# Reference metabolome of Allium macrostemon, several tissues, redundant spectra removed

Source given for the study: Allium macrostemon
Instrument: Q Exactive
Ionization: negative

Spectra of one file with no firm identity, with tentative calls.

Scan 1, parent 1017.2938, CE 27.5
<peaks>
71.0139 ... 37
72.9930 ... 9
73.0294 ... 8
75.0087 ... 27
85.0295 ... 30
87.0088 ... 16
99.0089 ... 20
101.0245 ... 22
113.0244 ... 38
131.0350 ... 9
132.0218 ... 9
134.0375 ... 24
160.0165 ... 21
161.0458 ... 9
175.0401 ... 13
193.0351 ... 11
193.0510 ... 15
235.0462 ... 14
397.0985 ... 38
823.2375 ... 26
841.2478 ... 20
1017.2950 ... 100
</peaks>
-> Small ions: 113.0244 C5H5O3-, 101.0245 C4H5O3-, 85.0295 C4H5O2-, 75.0087 C2H3O3-, 71.0139 C3H3O2-.

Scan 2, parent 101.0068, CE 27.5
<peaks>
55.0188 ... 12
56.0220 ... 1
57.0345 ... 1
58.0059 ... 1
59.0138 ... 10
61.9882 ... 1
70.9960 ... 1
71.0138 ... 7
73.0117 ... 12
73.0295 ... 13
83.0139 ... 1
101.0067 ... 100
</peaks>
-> Fragment formulas: 73.0117 C3H5S-, 55.0188 C3H3O-. Likely formula C4H6OS ([M-H]-, ion C4H5OS-).

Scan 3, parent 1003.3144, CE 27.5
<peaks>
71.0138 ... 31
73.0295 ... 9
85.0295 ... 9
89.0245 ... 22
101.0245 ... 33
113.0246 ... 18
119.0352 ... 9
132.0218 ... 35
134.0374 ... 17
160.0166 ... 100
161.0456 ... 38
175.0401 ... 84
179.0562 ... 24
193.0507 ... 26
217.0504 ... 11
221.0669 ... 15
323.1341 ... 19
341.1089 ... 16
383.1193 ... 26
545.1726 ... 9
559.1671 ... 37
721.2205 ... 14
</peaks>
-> Fragment formulas: 559.1671 C24H31O15-, 193.0507 C10H9O4-, 175.0401 C10H7O3-, 161.0456 C6H9O5-, 101.0245 C4H5O3-, 71.0138 C3H3O2-. Likely formula C40H60O29 ([M-H]-, ion C40H59O29-).

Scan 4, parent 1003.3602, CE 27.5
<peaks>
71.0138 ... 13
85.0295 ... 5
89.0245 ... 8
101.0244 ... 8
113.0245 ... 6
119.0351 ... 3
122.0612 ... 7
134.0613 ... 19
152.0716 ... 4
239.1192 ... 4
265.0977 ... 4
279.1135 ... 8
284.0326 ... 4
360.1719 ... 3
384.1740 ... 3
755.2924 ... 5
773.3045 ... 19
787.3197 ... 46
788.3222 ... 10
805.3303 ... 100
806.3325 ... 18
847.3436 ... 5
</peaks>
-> Small ions: 122.0612 C7H8NO-, 113.0245 C5H5O3-, 101.0244 C4H5O3-, 89.0245 C3H5O3-, 71.0138 C3H3O2-.
